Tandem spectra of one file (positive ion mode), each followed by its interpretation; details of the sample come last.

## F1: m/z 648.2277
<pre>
250.107 = 4
262.107 = 26 "C14H16NO4+"
304.153 = 12 "C17H22NO4+"
314.211 = 4
316.155 = 9 "C18H22NO4+"
332.149 = 32 "C18H22NO5+"
335.277 = 3
468.165 = 100 "C25H26NO8+"
486.175 = 43 "C25H28NO9+"
630.221 = 14 "C31H36NO13+ loss of H2O"
648.227 = 7 "precursor"
</pre>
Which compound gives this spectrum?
Tentative composition C31H38NO14+. Eluted at 6.3 min.

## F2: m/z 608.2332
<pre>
232.060 = 4 "C12H10NO4+"
288.122 = 5 "C16H18NO4+"
306.133 = 25 "C16H20NO5+"
316.154 = 100 "C18H22NO4+"
334.164 = 27 "C18H24NO5+"
</pre>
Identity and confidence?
Ion C29H38NO13+, likely [M+H]+ of C29H37NO13; structure open. Eluted at 6.4 min.

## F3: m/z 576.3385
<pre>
57.071 = 4 "C4H9+"
83.086 = 4
101.096 = 11 "C6H13O+"
119.086 = 11 "C9H11+"
127.039 = 3
133.101 = 10 "C10H13+"
161.132 = 4 "C12H17+"
175.148 = 100 "C13H19+"
176.070 = 31 "C10H10NO2+"
231.050 = 7 "C9H11O7+"
249.060 = 5 "C9H13O8+"
</pre>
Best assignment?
The ion is C28H50NO11+. This scan alone may not settle the call. Eluted at 6.4 min.

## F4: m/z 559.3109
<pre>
57.071 = 5 "C4H9+"
95.086 = 6 "C7H11+"
101.096 = 14 "C6H13O+"
109.101 = 32 "C8H13+"
119.086 = 17 "C9H11+"
127.039 = 6 "C6H7O3+"
133.101 = 7 "C10H13+"
135.117 = 47 "C10H15+"
137.096 = 6 "C9H13O+"
175.148 = 31 "C13H19+"
193.159 = 49 "C13H21O+"
211.169 = 100 "C13H23O2+"
231.049 = 13 "C9H11O7+"
249.060 = 5 "C9H13O8+"
</pre>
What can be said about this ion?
Tentative composition C28H47O11+. Another ion of the same compound would help confirm this. Eluted at 6.7 min.

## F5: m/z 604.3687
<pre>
55.055 = 9 "C4H7+"
73.065 = 13 "C4H9O+"
119.086 = 12 "C9H11+"
129.127 = 18 "C8H17O+"
133.101 = 10 "C10H13+"
175.148 = 100 "C13H19+"
231.050 = 4 "C9H11O7+"
</pre>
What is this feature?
Ion C30H54NO11+, likely [M+NH4]+ of C30H50O11; structure open. Eluted at 7.1 min.

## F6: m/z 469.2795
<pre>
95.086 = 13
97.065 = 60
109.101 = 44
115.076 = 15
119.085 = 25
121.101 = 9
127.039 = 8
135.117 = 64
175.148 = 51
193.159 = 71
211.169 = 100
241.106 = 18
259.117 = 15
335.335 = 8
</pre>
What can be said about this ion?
Tentative formulas, best first: C25H41O8+ (92% of fragment height). Assuming C25H41O8+: assigned ions: 259.117 C12H19O6+, 241.106 C12H17O5+, 211.169 C13H23O2+, 193.159 C13H21O+, 175.148 C13H19+, 135.117 C10H15+, 127.039 C6H7O3+, 121.101 C9H13+, 119.085 C9H11+, 115.076 C6H11O2+, 109.101 C8H13+, 97.065 C6H9O+, 95.086 C7H11+. Eluted at 7.1 min.

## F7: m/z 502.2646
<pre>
55.055 = 61 "C4H7+"
57.071 = 8 "C4H9+"
73.065 = 83 "C4H9O+"
91.055 = 14 "C7H7+"
109.029 = 5 "C6H5O2+"
111.044 = 29 "C6H7O2+"
127.039 = 10 "C6H7O3+"
129.127 = 100 "C8H17O+"
141.055 = 4 "C7H9O3+"
159.065 = 19 "C7H11O4+"
213.039 = 13 "C9H9O6+"
231.050 = 34 "C9H11O7+"
249.060 = 10 "C9H13O8+"
316.155 = 10
</pre>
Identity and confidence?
Ion C24H40NO10+, likely [M+NH4]+ of C24H36O10; structure open. Eluted at 7.1 min.

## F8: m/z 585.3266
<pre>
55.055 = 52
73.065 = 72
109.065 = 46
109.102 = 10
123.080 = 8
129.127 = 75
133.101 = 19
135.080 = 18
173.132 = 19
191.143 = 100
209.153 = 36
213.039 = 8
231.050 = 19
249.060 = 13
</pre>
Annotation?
Tentative formulas, best first: C30H49O11+ (100% of fragment height). Assuming C30H49O11+: main product ions: 249.060 C9H13O8+, 231.050 C9H11O7+, 213.039 C9H9O6+, 209.153 C13H21O2+, 191.143 C13H19O+, 173.132 C13H17+, 135.080 C9H11O+, 133.101 C10H13+, 129.127 C8H17O+, 123.080 C8H11O+, 109.102 C8H13+, 109.065 C7H9O+, 73.065 C4H9O+, 55.055 C4H7+. Eluted at 7.3 min.

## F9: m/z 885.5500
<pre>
547.234 = 94 "C33H31N4O4+"
579.260 = 12 "C34H35N4O5+"
606.246 = 24 "C35H34N4O6+•"
607.254 = 100 "C35H35N4O6+"
857.555 = 5 "C54H73N4O5+ loss of CO"
885.552 = 14 "precursor"
</pre>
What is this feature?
[M+H]+ of C55H72N4O6; a weak lead is Pheophytin-b, C=Cc1c(C)c2cc3nc(c4c5[nH]c(cc6nc(cc1[nH]2)C(C=O)=C6CC)c(C)c5C(=O)C4C(=O)OC)C(CCC(=O)OCC=C(C)CCCC(C)CCCC(C)CCCC(C)C)C3C or something close to it. Likely class: Tetrapyrroles and derivatives. Eluted at 7.7 min.
Chance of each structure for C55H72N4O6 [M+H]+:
  Pheophytin-b, C=Cc1c(C)c2cc3nc(c4c5[nH]c(cc6nc(cc1[nH]2)C(C=O)=C6CC)c(C)c5C(=O)C4C(=O)OC)C(CCC(=O)OCC=C(C)CCCC(C)CCCC(C)CCCC(C)C)C3C, p=0.67
  other, p=0.33

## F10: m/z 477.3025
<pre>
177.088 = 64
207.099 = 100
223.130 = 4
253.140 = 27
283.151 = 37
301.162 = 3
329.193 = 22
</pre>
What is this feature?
No annotation. Eluted at 7.8 min.

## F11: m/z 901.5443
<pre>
316.154 = 7 "C18H22NO4+"
517.224 = 4
529.222 = 7
545.218 = 37 "C33H29N4O4+"
562.221 = 4 "C35H32NO6+"
563.225 = 22
573.213 = 15 "C34H29N4O5+"
591.261 = 6 "C35H35N4O5+"
595.252 = 8
605.239 = 100 "C35H33N4O6+"
622.238 = 18
623.248 = 91 "C35H35N4O7+"
873.542 = 5
901.554 = 15 "precursor"
</pre>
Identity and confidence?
Tentative composition C55H73N4O7+. Eluted at 7.8 min.
Chance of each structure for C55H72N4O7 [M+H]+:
  C=Cc1c(C)c2cc3nc(c4c5[nH]c(cc6nc(cc1[nH]2)C(C=O)=C6CC)c(C)c5C(=O)C4(O)C(=O)OC)C(CCC(=O)OCC=C(C)CCCC(C)CCCC(C)CCCC(C)C)C3C, p=0.43
  other, p=0.57

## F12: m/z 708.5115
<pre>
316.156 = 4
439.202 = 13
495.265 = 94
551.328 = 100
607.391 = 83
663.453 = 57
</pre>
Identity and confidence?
Neutral losses: C2H7N to 663.453. Tentative formulas, best first: C44H71NO4P+ (93% of fragment height). Eluted at 7.9 min.

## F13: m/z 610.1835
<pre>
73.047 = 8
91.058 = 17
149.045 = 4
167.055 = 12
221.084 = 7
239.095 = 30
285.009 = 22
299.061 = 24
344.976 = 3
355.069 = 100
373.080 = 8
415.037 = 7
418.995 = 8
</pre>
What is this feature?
Reads as siloxane background ion. Eluted at 7.9 min.

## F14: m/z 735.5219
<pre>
59.050 = 4 "C3H7O+"
131.107 = 6 "C7H15O2+"
177.088 = 83
193.119 = 78
207.099 = 23
223.130 = 100
239.161 = 6
253.140 = 27
269.172 = 16 "C13H26NaO4+"
</pre>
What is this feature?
Tentative composition C37H76NaO12+. Another ion of the same compound would help confirm this. Eluted at 7.9 min.

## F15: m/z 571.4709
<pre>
57.071 = 15 "C4H9+"
67.055 = 16 "C5H7+"
69.071 = 30 "C5H9+"
81.070 = 21 "C6H9+"
83.086 = 36 "C6H11+"
93.070 = 21 "C7H9+"
95.086 = 21 "C7H11+"
97.102 = 35 "C7H13+"
107.086 = 16 "C8H11+"
111.117 = 16 "C8H15+"
121.101 = 23 "C9H13+"
177.088 = 16
423.232 = 19
571.471 = 100 "precursor"
</pre>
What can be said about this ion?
Tentative composition C37H63O4+. Eluted at 8.0 min.

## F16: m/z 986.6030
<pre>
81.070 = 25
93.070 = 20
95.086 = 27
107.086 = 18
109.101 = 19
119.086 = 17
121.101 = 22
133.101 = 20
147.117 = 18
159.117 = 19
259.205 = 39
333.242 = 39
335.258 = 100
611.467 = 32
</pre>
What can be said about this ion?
Low-mass fragments fit 159.117 C12H15+, 147.117 C11H15+, 133.101 C10H13+, 121.101 C9H13+, 119.086 C9H11+, 109.101 C8H13+, 107.086 C8H11+, 95.086 C7H11+, 93.070 C7H9+, 81.070 C6H9+. Eluted at 8.2 min.

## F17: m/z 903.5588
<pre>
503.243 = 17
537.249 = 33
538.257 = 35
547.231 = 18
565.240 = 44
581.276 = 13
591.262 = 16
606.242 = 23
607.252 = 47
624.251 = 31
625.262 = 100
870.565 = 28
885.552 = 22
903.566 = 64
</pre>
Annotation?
Tentative composition C55H75N4O7+. Eluted at 8.3 min.

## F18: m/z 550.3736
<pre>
131.107 = 6 "C7H15O2+"
135.080 = 32 "C9H11O+"
173.096 = 10 "C12H13O+"
175.112 = 4 "C12H15O+"
253.143 = 5 "C14H21O4+"
265.179 = 100 "C16H25O3+"
309.206 = 12 "C18H29O4+"
</pre>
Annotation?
Tentatively CCCCOCCOCC(O)COc1ccc(C(C)(C)c2ccc(OCC(O)COCCCC)cc2)cc1 (C31H48O7, [M+NH4]+). Eluted at 8.4 min.
Chance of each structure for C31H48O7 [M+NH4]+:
  CCCCOCCOCC(O)COc1ccc(C(C)(C)c2ccc(OCC(O)COCCCC)cc2)cc1, p=0.65
  CC(C)COCCOCC(O)COc1ccc(C(C)(C)c2ccc(OCC(O)COCC(C)C)cc2)cc1 (in silico), p=0.03
  other, p=0.32

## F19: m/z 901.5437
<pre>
529.224 = 5
545.218 = 30 "C33H29N4O4+"
562.217 = 4
563.226 = 22
573.213 = 10 "C34H29N4O5+"
591.239 = 7 "C37H35O7+"
595.254 = 5 "C34H35N4O6+"
605.239 = 100 "C35H33N4O6+"
621.234 = 4 "C35H33N4O7+"
622.238 = 22
623.248 = 99 "C35H35N4O7+"
873.553 = 13 "C54H73N4O6+ loss of CO"
883.534 = 5 "C55H71N4O6+ loss of H2O"
901.550 = 59 "precursor"
</pre>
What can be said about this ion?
Tentative composition C55H73N4O7+. Eluted at 8.4 min.
Chance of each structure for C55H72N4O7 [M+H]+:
  C=Cc1c(C)c2cc3nc(c4c5[nH]c(cc6nc(cc1[nH]2)C(C=O)=C6CC)c(C)c5C(=O)C4(O)C(=O)OC)C(CCC(=O)OCC=C(C)CCCC(C)CCCC(C)CCCC(C)C)C3C, p=0.43
  other, p=0.57

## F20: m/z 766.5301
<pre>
57.071 = 13 "C4H9+"
71.086 = 34 "C5H11+"
85.102 = 20 "C6H13+"
87.045 = 30 "C4H7O2+"
89.060 = 100 "C4H9O2+"
121.065 = 6 "C8H9O+"
131.070 = 11 "C6H11O3+"
133.086 = 80 "C6H13O3+"
165.091 = 8 "C10H13O2+"
175.097 = 8 "C8H15O4+"
177.112 = 25 "C8H17O4+"
195.003 = 35
247.205 = 24 "C17H27O+"
291.232 = 38 "C19H31O2+"
</pre>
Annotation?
[M+NH4]+ of C39H72O13; a weak lead is CCCCCCCCCc1ccc(OCCOCCOCCOCCOCCOCCOCCOCCOCCOCCOCCOCCO)cc1 or something close to it. Eluted at 8.4 min.
Chance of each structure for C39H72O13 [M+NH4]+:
  CCCCCCCCCc1ccc(OCCOCCOCCOCCOCCOCCOCCOCCOCCOCCOCCOCCO)cc1, p=0.33
  CCCCCCC(C)(C)c1ccc(OCCOCCOCCOCCOCCOCCOCCOCCOCCOCCOCCOCCO)cc1, p=0.04
  other, p=0.63

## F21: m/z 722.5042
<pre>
57.071 = 11 "C4H9+"
71.086 = 30 "C5H11+"
85.102 = 21 "C6H13+"
87.045 = 23 "C4H7O2+"
89.060 = 100 "C4H9O2+"
121.065 = 9 "C8H9O+"
131.070 = 12 "C6H11O3+"
133.086 = 82 "C6H13O3+"
147.080 = 7 "C10H11O+"
165.091 = 10 "C10H13O2+"
175.097 = 7 "C8H15O4+"
177.112 = 27 "C8H17O4+"
247.205 = 28 "C17H27O+"
291.232 = 41 "C19H31O2+"
</pre>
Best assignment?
[M+NH4]+ of C37H68O12; a weak lead is CCCCCCCCCc1ccc(OCCOCCOCCOCCOCCOCCOCCOCCOCCOCCOCCO)cc1 or something close to it. Likely class: Phenol ethers. Eluted at 8.5 min.
Chance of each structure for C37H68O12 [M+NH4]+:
  CCCCCCCCCc1ccc(OCCOCCOCCOCCOCCOCCOCCOCCOCCOCCOCCO)cc1, p=0.37
  CCCCCCC(C)(C)c1ccc(OCCOCCOCCOCCOCCOCCOCCOCCOCCOCCOCCO)cc1, p=0.11
  CCC(C)CCC(CC)c1ccc(OCCOCCOCCOCCOCCOCCOCCOCCOCCOCCOCCO)cc1, p=0.06
  other, p=0.46

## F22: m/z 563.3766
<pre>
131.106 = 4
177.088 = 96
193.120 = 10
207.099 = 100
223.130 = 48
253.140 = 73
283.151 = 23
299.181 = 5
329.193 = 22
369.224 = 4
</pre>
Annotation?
Tentative formulas, best first: C27H56NaO10+ (88% of fragment height). Top candidate: [M+Na]+ of C27H56O10. Eluted at 8.5 min.

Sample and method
Source: Ptelea trifoliata
MS platform: Orbitrap Fusion
Setting: botanical garden, adult live plants
Material: leaf
Dataset: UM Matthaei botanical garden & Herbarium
